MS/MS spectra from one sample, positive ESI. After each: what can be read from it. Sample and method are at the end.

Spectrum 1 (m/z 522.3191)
55.055   35 <C4H7+>, 57.071   58 <C4H9+>, 67.055   38 <C5H7+>, 69.071   58 <C5H9+>, 71.086   38 <C5H11+>, 81.070   52 <C6H9+>, 83.086   50 <C6H11+>, 84.089   10, 85.101   18 <C6H13+>, 93.070   19 <C7H9+>,
95.086   68 <C7H11+>, 97.101   30 <C7H13+>, 109.101   40 <C8H13+>, 121.101   23 <C9H13+>, 123.117   11 <C9H15+>, 135.117   18 <C10H15+>, 265.252   13 <C18H33O+>, 381.300   100 <C23H41O4+>
Call: Tentative composition C25H49NO8P+. Class: Glycerophospholipids. Estimated probability 0.87. tR 10.7 min.

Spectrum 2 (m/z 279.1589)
57.070   25 <C4H9+>, 67.055   3, 95.086   6 <C7H11+>, 135.118   5 <C10H15+>, 149.023   100 <C8H5O3+>, 219.057   8, 251.142   6
Call: Likely Dibutyl phthalate, CCCCOC(=O)c1ccccc1C(=O)OCCCC or a close isomer (C16H22O4, [M+H]+). Class: Benzene and substituted derivatives. Estimated probability 0.81. tR 10.9 min.
Ranked candidates for C16H22O4 [M+H]+: Dibutyl phthalate, CCCCOC(=O)c1ccccc1C(=O)OCCCC, p=0.81 | Diisobutyl phthalate, CC(C)COC(=O)c1ccccc1C(=O)OCC(C)C, p=0.06 | none of these, p=0.13

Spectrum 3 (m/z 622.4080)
55.055   6 <C4H7+>, 57.071   6 <C4H9+>, 67.055   13 <C5H7+>, 69.071   24 <C5H9+>, 81.070   20 <C6H9+>, 83.086   17 <C6H11+>, 93.070   6 <C7H9+>, 95.086   17 <C7H11+>, 97.101   16 <C7H13+>, 107.086   6 <C8H11+>,
111.117   7 <C8H15+>, 121.102   15 <C9H13+>, 123.117   5 <C9H15+>, 135.117   18 <C10H15+>, 219.211   7 <C16H27+>, 237.221   15, 353.268   100 <C21H37O4+>, 353.317   6
Call: Tentative composition C31H61NO9P+. Estimated probability 0.61. tR 11.0 min.

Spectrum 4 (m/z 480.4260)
74.097   9, 89.060   100, 91.056   5, 128.132   5, 133.086   51, 159.949   6, 177.113   9, 222.243   16, 239.149   40 <C10H23O6+>, 377.730   5,
457.420   6
Call: [M+NH4]+ of C26H54O6; a weak lead is 2-[2-[2-[2-(2-hexadecoxyethoxy)ethoxy]ethoxy]ethoxy]ethanol, CCCCCCCCCCCCCCCCOCCOCCOCCOCCOCCO or something close to it. Class: Organooxygen compounds. Estimated probability 0.53. tR 11.4 min.
Ranked candidates for C26H54O6 [M+NH4]+: 2-[2-[2-[2-(2-hexadecoxyethoxy)ethoxy]ethoxy]ethoxy]ethanol, CCCCCCCCCCCCCCCCOCCOCCOCCOCCOCCO, p=0.53 | CCCCCCCCCCCCCCC(C)OCCOCCOCCOCCOCCO (in silico), p=0.04 | none of these, p=0.43

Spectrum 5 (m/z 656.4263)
57.071   14 <C4H9+>, 67.055   8 <C5H7+>, 69.070   7 <C5H9+>, 71.086   7 <C5H11+>, 81.071   14 <C6H9+>, 83.086   11 <C6H11+>, 85.102   6 <C6H13+>, 95.086   18 <C7H11+>, 97.101   6 <C7H13+>, 109.102   10 <C8H13+>,
120.966   100, 121.101   5 <C9H13+>, 145.998   5 <C2H6NNaO3P+>, 164.008   82 <C2H8NNaO4P+>, 183.174   5 <C12H23O+>, 493.426   35 <C31H57O4+>, 515.407   37 <C31H56NaO4+>, 613.379   8
Call: Composition C33H64NNaO8P+; not identified further. Class: Glycerophospholipids. Estimated probability 0.99. tR 12.1 min.

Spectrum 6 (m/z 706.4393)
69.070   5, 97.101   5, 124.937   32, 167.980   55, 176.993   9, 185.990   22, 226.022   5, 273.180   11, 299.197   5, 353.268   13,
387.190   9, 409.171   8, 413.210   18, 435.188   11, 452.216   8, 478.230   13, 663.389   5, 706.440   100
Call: Low-mass fragments fit 97.101 C7H13+, 69.070 C5H9+. tR 13.2 min.

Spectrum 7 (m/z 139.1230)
86.839   5, 98.097   34 <C6H12N+>, 106.247   5, 111.092   13 <C6H11N2+>, 113.659   4, 139.123   100 <C8H15N2+ precursor>
Call: Composition C8H15N2+; not identified further. Estimated probability 0.99. tR 13.3 min.

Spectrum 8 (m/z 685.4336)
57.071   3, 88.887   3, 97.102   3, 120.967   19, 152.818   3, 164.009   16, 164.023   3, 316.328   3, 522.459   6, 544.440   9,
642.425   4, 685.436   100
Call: Tentative composition C42H63NaO4P+. This ion alone may not settle the call. tR 13.6 min.

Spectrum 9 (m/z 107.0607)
57.011   4, 66.034   100 <C4H4N+>, 80.050   12 <C5H6N+>, 95.047   4, 107.061   27 <C6H7N2+ precursor>
Call: Tentative composition C6H7N2+. Estimated probability 0.77. tR 13.7 min.

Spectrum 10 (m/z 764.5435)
55.055   22 <C4H7+>, 67.055   26 <C5H7+>, 69.070   37 <C5H9+>, 81.070   41 <C6H9+>, 83.086   30 <C6H11+>, 93.070   13 <C7H9+>, 95.086   36 <C7H11+>, 97.102   23 <C7H13+>, 107.086   11 <C8H11+>, 109.101   14 <C8H13+>,
121.101   24 <C9H13+>, 123.117   11 <C9H15+>, 135.117   19 <C10H15+>, 137.133   11 <C10H17+>, 198.975   40, 237.221   18 <C16H29O+>, 311.260   24, 547.472   100 <C35H63O4+>
Call: Tentative composition C40H79NO10P+. Estimated probability 0.77. tR 13.9 min.

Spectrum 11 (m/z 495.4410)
55.055   10 <C4H7+>, 57.071   100 <C4H9+>, 67.055   19 <C5H7+>, 69.070   19 <C5H9+>, 71.086   66 <C5H11+>, 81.070   38 <C6H9+>, 83.086   24 <C6H11+>, 85.102   36 <C6H13+>, 95.086   59 <C7H11+>, 97.101   8 <C7H13+>,
109.102   32 <C8H13+>, 111.118   5 <C8H15+>, 123.117   11 <C9H15+>, 137.133   6 <C10H17+>, 183.175   13 <C12H23O+>, 211.205   5 <C14H27O+>, 461.470   4, 495.441   26 <C31H59O4+ precursor>
Call: Tentative composition C31H59O4+. tR 14.6 min.

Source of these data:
Organism or sample type: Escherichia coli
Instrument: Q Exactive HF
Study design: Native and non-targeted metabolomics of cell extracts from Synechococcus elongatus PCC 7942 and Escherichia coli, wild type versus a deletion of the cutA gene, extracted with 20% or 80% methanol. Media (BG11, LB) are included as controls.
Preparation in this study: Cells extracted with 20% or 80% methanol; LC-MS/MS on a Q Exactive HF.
Extract: 80% methanol
Genotype: wild type
Study: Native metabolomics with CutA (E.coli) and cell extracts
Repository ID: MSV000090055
